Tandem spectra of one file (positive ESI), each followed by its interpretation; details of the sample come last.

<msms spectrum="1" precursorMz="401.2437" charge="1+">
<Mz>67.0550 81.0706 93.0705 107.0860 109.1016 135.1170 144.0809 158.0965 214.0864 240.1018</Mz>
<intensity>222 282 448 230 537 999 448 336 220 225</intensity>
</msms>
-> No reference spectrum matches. No confident formula. Small ions: 158.0965 C11H12N+, 144.0809 C10H10N+, 135.1170 C10H15+, 109.1016 C8H13+, 107.0860 C8H11+, 93.0705 C7H9+, 81.0706 C6H9+. Eluted at 2.5 min.

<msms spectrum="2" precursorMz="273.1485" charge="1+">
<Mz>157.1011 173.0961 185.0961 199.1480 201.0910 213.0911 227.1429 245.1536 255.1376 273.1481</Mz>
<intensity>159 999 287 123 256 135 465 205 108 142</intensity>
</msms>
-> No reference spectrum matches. No confident formula. Eluted at 2.3 min.

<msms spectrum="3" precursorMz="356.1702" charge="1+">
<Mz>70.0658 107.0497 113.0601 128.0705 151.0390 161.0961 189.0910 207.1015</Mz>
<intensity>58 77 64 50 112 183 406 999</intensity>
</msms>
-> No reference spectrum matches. No confident formula. Small ions: 113.0601 C6H9O2+, 107.0497 C7H7O+, 70.0658 C4H8N+. Eluted at 2.3 min.

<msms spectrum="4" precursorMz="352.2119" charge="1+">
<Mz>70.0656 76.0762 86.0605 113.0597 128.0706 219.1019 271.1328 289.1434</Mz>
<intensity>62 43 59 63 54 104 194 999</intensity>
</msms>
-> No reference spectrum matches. No confident formula. Small ions: 128.0706 C6H10NO2+, 113.0597 C6H9O2+, 86.0605 C4H8NO+, 70.0656 C4H8N+. Eluted at 2.5 min.

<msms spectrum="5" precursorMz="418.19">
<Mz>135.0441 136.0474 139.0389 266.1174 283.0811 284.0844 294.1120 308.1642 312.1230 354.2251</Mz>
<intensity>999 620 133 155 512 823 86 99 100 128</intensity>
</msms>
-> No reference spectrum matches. No confident formula. Eluted at 2.3 min.

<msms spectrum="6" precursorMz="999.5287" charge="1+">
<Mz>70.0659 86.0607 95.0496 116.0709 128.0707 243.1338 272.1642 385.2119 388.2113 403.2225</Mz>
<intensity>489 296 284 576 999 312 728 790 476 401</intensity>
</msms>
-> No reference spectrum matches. No confident formula. Small ions: 128.0707 C6H10NO2+, 116.0709 C5H10NO2+, 95.0496 C6H7O+, 86.0607 C4H8NO+, 70.0659 C4H8N+. Commonly read as 70.0659 (proline immonium), though other structures fit. Eluted at 2.4 min.

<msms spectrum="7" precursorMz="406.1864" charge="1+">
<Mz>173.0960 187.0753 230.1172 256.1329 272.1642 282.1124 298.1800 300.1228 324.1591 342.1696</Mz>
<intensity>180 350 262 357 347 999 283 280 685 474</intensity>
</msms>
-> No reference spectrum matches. No confident formula. Eluted at 2.4 min.

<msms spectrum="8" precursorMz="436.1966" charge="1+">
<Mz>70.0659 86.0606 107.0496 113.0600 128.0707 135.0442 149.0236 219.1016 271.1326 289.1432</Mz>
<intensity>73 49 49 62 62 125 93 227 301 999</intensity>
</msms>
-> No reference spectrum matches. No confident formula. Small ions: 149.0236 C8H5O3+, 128.0707 C6H10NO2+, 113.0600 C6H9O2+. Eluted at 2.2 min.

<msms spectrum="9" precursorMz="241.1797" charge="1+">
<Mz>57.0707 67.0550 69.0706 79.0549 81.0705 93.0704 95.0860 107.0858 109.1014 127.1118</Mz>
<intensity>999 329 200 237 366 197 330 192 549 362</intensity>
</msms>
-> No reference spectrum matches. No confident formula. Small ions: 127.1118 C8H15O+, 109.1014 C8H13+, 107.0858 C8H11+, 95.0860 C7H11+, 93.0704 C7H9+, 81.0705 C6H9+, 79.0549 C6H7+, 69.0706 C5H9+. Eluted at 2.2 min.

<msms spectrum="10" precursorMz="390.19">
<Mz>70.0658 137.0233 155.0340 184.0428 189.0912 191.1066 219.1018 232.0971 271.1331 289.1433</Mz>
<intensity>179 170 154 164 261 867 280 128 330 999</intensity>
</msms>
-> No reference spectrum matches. No confident formula. Small ions: 70.0658 C4H8N+. Commonly read as 70.0658 (proline immonium), though other structures fit. Eluted at 2.5 min.

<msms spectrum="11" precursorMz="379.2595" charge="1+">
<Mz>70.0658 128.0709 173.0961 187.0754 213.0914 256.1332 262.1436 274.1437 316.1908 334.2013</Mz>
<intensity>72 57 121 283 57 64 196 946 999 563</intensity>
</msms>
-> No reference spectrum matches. No confident formula. Small ions: 128.0709 C6H10NO2+, 70.0658 C4H8N+. Eluted at 2.5 min.

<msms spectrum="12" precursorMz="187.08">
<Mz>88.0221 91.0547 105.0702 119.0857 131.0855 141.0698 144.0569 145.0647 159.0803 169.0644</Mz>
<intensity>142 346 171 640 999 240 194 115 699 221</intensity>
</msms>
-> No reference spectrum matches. No confident formula. Eluted at 2.4 min.

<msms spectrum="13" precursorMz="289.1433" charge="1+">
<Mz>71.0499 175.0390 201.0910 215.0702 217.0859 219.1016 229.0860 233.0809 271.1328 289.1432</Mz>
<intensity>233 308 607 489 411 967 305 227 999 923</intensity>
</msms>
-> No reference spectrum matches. No confident formula. Eluted at 2.5 min.

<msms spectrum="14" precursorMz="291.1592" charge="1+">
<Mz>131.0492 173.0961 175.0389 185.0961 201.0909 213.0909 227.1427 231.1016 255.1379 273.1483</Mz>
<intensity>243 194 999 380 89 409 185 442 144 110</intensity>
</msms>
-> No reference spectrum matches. No confident formula. Small ions: 131.0492 C9H7O+. Eluted at 2.3 min.

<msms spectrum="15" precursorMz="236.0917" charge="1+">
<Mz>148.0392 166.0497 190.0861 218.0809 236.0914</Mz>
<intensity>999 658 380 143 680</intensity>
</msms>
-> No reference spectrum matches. No confident formula. Eluted at 2.3 min.

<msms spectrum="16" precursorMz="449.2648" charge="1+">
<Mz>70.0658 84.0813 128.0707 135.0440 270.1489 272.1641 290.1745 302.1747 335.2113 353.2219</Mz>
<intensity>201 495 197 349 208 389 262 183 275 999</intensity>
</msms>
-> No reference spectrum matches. No confident formula. Small ions: 128.0707 C6H10NO2+, 84.0813 C5H10N+, 70.0658 C4H8N+. Commonly read as 84.0813 (lysine or pipecolate immonium), 70.0658 (proline immonium), though other structures fit. Eluted at 2.3 min.

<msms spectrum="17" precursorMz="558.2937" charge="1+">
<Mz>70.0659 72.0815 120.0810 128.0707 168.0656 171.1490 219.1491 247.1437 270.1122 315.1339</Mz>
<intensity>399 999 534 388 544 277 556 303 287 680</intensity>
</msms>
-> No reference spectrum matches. No confident formula. Small ions: 128.0707 C6H10NO2+, 120.0810 C8H10N+, 72.0815 C4H10N+. Commonly read as 120.0810 (phenylalanine immonium), though other structures fit. Eluted at 2.5 min.

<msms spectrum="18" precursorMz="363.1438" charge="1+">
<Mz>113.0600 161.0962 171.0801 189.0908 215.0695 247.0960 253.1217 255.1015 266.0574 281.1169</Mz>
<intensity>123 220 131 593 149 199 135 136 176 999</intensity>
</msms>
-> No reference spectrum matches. No confident formula. Small ions: 161.0962 C11H13O+, 113.0600 C6H9O2+. Eluted at 2.2 min.

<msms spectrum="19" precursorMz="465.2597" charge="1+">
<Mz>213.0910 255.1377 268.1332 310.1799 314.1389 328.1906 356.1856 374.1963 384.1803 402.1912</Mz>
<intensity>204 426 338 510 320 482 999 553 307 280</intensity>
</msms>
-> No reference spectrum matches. No confident formula. Eluted at 2.4 min.

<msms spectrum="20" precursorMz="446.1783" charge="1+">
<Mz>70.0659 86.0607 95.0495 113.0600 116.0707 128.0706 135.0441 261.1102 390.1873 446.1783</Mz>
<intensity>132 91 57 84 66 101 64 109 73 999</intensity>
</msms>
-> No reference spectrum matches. No confident formula. Small ions: 116.0707 C5H10NO2+, 113.0600 C6H9O2+, 95.0495 C6H7O+, 86.0607 C4H8NO+. Eluted at 2.3 min.

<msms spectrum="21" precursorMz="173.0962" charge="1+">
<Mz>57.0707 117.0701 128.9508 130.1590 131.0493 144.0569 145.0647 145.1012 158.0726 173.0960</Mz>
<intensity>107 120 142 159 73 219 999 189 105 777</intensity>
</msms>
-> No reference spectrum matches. No confident formula. Small ions: 131.0493 C9H7O+, 117.0701 C9H9+. Eluted at 2.4 min.

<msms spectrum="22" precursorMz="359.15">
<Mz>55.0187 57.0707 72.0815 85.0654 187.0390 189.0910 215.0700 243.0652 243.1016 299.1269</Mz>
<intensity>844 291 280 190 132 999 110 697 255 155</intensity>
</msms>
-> Probably not a sample metabolite as such: calcium adduct ion, CaC17H28O4Na+. Confidence 0.50. Eluted at 2.3 min.

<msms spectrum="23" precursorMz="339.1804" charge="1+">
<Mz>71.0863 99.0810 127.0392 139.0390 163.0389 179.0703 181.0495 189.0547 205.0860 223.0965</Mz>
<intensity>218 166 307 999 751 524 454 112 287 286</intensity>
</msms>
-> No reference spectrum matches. No confident formula. Small ions: 139.0390 C7H7O3+, 127.0392 C6H7O3+, 99.0810 C6H11O+. Eluted at 2.4 min.

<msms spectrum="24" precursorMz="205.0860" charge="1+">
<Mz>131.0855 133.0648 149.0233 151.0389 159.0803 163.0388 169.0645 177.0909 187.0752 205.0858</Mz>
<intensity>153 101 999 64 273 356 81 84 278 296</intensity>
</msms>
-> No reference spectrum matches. No confident formula. Small ions: 133.0648 C9H9O+, 131.0855 C10H11+. Eluted at 2.2 min.

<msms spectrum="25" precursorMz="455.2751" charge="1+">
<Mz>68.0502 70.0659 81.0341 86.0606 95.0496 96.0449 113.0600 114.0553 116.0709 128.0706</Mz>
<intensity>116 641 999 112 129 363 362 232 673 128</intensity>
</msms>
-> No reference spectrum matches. No confident formula. Small ions: 116.0709 C5H10NO2+, 114.0553 C5H8NO2+, 113.0600 C6H9O2+, 96.0449 C5H6NO+, 95.0496 C6H7O+, 86.0606 C4H8NO+, 81.0341 C5H5O+, 70.0659 C4H8N+. Commonly read as 70.0659 (proline immonium), though other structures fit. Eluted at 2.3 min.

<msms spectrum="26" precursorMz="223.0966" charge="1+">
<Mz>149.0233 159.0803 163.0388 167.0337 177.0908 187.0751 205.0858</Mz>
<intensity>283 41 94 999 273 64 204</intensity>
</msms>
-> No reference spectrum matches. No confident formula. Eluted at 2.2 min.

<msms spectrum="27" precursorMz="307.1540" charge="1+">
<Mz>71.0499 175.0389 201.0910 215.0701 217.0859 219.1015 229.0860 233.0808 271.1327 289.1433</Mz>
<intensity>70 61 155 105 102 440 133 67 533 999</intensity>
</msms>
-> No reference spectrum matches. No confident formula. Eluted at 2.4 min.

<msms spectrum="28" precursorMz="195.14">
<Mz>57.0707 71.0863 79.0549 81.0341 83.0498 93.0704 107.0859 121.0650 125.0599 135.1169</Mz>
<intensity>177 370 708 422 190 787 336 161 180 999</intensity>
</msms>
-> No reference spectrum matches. No confident formula. Small ions: 125.0599 C7H9O2+, 121.0650 C8H9O+, 107.0859 C8H11+, 93.0704 C7H9+, 83.0498 C5H7O+, 81.0341 C5H5O+, 79.0549 C6H7+, 71.0863 C5H11+. Eluted at 2.3 min.

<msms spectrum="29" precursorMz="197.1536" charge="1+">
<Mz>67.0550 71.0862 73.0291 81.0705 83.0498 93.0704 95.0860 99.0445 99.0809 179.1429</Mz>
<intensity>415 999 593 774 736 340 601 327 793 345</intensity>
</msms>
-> Possibly a dimer of the ion at 99.0809. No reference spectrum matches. No confident formula. Small ions: 99.0809 C6H11O+, 99.0445 C5H7O2+, 95.0860 C7H11+, 93.0704 C7H9+, 83.0498 C5H7O+, 81.0705 C6H9+, 73.0291 C3H5O2+, 71.0862 C5H11+. Eluted at 2.4 min.

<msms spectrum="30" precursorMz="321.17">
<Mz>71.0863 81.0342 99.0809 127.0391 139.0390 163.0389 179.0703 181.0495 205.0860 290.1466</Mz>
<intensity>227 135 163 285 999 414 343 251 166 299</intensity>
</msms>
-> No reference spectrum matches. No confident formula. Small ions: 139.0390 C7H7O3+, 127.0391 C6H7O3+, 99.0809 C6H11O+, 81.0342 C5H5O+. Eluted at 2.4 min.

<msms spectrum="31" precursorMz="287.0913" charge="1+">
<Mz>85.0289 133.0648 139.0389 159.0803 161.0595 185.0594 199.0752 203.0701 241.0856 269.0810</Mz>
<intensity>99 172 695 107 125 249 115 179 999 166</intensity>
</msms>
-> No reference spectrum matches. No confident formula. Small ions: 133.0648 C9H9O+, 85.0289 C4H5O2+. Eluted at 2.2 min.

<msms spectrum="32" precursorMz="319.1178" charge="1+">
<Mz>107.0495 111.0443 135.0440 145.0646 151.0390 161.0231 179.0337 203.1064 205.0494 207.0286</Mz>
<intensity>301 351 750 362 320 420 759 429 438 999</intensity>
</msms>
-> Likely metal adduct ion. Confidence 0.57. Eluted at 2.4 min.

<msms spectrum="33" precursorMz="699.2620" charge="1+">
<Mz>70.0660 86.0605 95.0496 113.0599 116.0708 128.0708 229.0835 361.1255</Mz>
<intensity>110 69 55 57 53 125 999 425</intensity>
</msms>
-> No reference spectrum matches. No confident formula. Small ions: 128.0708 C6H10NO2+, 116.0708 C5H10NO2+, 113.0599 C6H9O2+, 95.0496 C6H7O+, 86.0605 C4H8NO+. Eluted at 2.3 min.

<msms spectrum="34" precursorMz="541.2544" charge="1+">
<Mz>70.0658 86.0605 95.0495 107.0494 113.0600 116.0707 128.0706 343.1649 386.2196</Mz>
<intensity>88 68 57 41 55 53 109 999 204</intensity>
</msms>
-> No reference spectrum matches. No confident formula. Small ions: 128.0706 C6H10NO2+, 116.0707 C5H10NO2+, 113.0600 C6H9O2+, 95.0495 C6H7O+, 86.0605 C4H8NO+, 70.0658 C4H8N+. Eluted at 2.2 min.

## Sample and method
Species: Penicillium sp.
Instrument: Q-Exactive Plus
Preparation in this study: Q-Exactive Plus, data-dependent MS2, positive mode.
Study design: Penicillium sp. was grown on potato dextrose broth that had been depleted by solid-phase extraction, over successive generations. The design probes how depleted medium affects metabolite production.
Medium: potato dextrose broth, SPE-depleted
Method: Q-Exactive Plus, ddMS2, positive mode
Study: Penicillium sp SPE DepletedMedia
Tags: Penicillium
